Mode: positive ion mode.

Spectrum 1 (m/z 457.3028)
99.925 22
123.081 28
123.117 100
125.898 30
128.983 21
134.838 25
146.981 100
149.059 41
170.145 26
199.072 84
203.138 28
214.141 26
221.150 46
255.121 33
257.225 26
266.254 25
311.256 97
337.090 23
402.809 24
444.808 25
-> By mass alone: 123.117 C9H15+, 123.081 C8H11O+. Elutes at 15.1 min.

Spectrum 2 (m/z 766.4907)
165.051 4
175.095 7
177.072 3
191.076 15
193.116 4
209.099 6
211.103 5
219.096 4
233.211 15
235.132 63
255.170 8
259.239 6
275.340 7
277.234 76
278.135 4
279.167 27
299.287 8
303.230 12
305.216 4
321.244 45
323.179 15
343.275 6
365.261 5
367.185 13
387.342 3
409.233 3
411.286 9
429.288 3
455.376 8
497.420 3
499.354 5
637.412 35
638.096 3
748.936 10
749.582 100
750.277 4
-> Ion formula C38H72NO14+; adduct and structure open. A better scan would help confirm this. Estimated probability 0.98. Elutes at 15.3 min.
Peak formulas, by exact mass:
175.095: C8H15O4+
233.211: C13H29O3+
235.132: C14H19O3+
303.230: C20H31O2+
321.244: C23H31N+•
323.179: C25H23+
637.412: C32H61O12+

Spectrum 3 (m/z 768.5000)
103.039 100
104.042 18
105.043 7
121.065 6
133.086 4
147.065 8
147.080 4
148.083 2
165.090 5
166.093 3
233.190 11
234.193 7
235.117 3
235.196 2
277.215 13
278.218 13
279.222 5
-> By mass alone: 121.065 C8H9O+, 103.039 C4H7O3+. Elutes at 15.4 min.

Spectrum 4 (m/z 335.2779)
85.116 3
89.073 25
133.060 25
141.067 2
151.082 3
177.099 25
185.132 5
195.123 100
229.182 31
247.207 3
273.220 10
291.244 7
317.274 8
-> Ion formula C18H39O5+; adduct and structure open. A better scan would help confirm this. Some main peaks are unassigned, so the spectrum may be mixed. Elutes at 15.5 min.

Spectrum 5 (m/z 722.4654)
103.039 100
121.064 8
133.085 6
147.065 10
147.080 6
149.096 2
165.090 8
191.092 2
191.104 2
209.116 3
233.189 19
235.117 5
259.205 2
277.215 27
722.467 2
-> Tentatively CC(C)(C)CC(C)(C)c1ccc(OCCOCCOCCOCCOCCOCCOCCOCCOCCOCCOCC(=O)O)cc1 (C36H64O13, [M+NH4]+). Estimated probability 0.54. Elutes at 15.5 min.
Chance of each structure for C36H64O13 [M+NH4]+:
CC(C)(C)CC(C)(C)c1ccc(OCCOCCOCCOCCOCCOCCOCCOCCOCCOCCOCC(=O)O)cc1: 0.54
CCCCCCCCc1ccc(OCCOCCOCCOCCOCCOCCOCCOCCOCCOCCOCC(=O)O)cc1: 0.14
not listed: 0.32
Peak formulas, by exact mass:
103.039: C4H7O3+
121.064: C8H9O+
133.085: C6H13O3+
147.065: C6H11O4+
147.080: C10H11O+
165.090: C10H13O2+
233.189: C16H25O+
235.117: C10H19O6+
277.215: C18H29O2+
722.467: precursor

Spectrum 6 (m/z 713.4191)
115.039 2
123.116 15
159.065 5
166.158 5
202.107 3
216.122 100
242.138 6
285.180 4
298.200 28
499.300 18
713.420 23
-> Ion formula probably C36H61N2O12+. Estimated probability 0.67. Elutes at 15.7 min.
Peak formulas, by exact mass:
123.116: C9H15+
159.065: C7H11O4+
166.158: C11H20N+
216.122: C10H18NO4+
242.138: C12H20NO4+
298.200: C16H28NO4+
499.300: C25H43N2O8+
713.420: precursor

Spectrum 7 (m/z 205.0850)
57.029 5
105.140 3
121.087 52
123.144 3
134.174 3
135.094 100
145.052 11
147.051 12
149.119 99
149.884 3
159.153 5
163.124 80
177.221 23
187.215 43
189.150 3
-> Ion formula C12H13O3+; adduct and structure open. A better scan would help confirm this. Some main peaks are unassigned, so the spectrum may be mixed. Elutes at 15.7 min.

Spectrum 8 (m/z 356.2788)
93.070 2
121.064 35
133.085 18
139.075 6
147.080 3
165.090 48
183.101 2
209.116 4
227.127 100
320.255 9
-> Tentatively CC(C)(C)CC(C)(C)c1ccc(OCCOCCOCCO)cc1 (C20H34O4, [M+NH4]+). Class: Benzene and substituted derivatives. Estimated probability 0.65. Elutes at 15.8 min.
Chance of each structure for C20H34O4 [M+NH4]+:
CC(C)(C)CC(C)(C)c1ccc(OCCOCCOCCO)cc1: 0.65
CCCCCC(C)(C)c1ccc(OCCOCCOCCO)cc1: 0.06
not listed: 0.29
Peak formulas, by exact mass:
121.064: C8H9O+
139.075: C8H11O2+
165.090: C10H13O2+
227.127: C12H19O4+

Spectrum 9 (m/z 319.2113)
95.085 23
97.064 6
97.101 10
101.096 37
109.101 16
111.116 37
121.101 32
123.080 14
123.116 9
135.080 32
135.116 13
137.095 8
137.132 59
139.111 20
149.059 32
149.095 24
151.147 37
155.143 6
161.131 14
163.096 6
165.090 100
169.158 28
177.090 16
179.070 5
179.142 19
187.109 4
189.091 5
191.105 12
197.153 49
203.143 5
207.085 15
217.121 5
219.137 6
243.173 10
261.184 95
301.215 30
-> Formula candidates: C17H27N4O2+, score 0.26. By mass alone: 151.147 C11H19+, 137.132 C10H17+, 123.116 C9H15+, 111.116 C8H15+, 109.101 C8H13+, 97.101 C7H13+, 95.085 C7H11+. Elutes at 15.8 min.

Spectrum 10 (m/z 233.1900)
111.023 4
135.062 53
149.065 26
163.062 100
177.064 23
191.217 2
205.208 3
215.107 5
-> Ion formula C16H25O+; adduct and structure open. A better scan would help confirm this. Some main peaks are unassigned, so the spectrum may be mixed. Elutes at 15.9 min.

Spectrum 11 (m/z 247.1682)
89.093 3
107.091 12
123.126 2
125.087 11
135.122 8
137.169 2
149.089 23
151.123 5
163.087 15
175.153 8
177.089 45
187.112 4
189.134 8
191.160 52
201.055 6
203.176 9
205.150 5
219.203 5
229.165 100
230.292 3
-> Ion formula C16H23O2+; adduct and structure open. A better scan would help confirm this. Some main peaks are unassigned, so the spectrum may be mixed. Elutes at 16.0 min.

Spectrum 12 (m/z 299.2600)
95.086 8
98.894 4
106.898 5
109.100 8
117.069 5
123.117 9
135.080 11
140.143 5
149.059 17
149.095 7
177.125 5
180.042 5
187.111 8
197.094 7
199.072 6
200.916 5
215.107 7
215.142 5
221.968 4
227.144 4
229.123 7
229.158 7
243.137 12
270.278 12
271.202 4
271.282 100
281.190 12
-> By mass alone: 123.117 C9H15+, 95.086 C7H11+. Elutes at 16.0 min.

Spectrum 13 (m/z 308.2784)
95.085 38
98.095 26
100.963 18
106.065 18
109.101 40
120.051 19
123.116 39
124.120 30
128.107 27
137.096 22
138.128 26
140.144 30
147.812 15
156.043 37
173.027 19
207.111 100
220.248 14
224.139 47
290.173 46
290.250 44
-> By mass alone: 106.065 C7H8N+, 98.095 C6H12N+, 95.085 C7H11+. Elutes at 16.0 min.

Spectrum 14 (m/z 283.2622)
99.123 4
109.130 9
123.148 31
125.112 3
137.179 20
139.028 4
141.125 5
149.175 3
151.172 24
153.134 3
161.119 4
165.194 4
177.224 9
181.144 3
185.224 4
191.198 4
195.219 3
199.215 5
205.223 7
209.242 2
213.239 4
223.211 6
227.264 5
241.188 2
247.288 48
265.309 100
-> Ion formula probably C18H35O2+. Some main peaks are unassigned, so the spectrum may be mixed. Elutes at 16.1 min.

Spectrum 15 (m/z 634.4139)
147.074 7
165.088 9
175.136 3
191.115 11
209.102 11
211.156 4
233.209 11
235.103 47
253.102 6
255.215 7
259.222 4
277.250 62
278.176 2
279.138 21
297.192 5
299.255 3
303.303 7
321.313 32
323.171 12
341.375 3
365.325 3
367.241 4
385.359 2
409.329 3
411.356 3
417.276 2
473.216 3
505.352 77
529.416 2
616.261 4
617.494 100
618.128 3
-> Ion formula C32H60NO11+; adduct and structure open. A better scan would help confirm this. Estimated probability 0.90. Elutes at 16.1 min.
Peak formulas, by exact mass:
209.102: C8H17O6+
277.250: C19H33O+
279.138: C19H19O2+
303.303: C22H39+
321.313: C22H41O+
323.171: C14H27O8+
505.352: C30H49O6+

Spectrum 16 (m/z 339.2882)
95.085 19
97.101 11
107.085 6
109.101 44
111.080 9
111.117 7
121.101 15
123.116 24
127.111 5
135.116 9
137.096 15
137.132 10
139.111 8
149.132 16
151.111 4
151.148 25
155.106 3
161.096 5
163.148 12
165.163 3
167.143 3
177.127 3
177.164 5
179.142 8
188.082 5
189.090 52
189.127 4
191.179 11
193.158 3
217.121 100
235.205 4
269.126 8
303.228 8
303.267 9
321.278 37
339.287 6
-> Ion formula C21H39O3+; adduct and structure open. Estimated probability 0.99. Elutes at 16.1 min.
Peak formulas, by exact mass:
95.085: C7H11+
97.101: C7H13+
107.085: C8H11+
109.101: C8H13+
111.080: C7H11O+
111.117: C8H15+
121.101: C9H13+
123.116: C9H15+
127.111: C8H15O+
135.116: C10H15+
137.096: C9H13O+
137.132: C10H17+
139.111: C9H15O+
149.132: C11H17+
151.148: C11H19+
161.096: C11H13O+
163.148: C12H19+
177.164: C13H21+
179.142: C12H19O+
191.179: C14H23+
303.267: C21H35O+ (loss of 2 H2O)
321.278: C21H37O2+ (loss of H2O)
339.287: precursor

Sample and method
Source: Homo sapiens
Acquired on: LTQ Orbitrap Velos
Time: 24 h
Method: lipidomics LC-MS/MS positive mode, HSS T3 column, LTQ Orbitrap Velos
Treatment: icMERS-CoV infection
Material: primary human airway epithelial cells
Project: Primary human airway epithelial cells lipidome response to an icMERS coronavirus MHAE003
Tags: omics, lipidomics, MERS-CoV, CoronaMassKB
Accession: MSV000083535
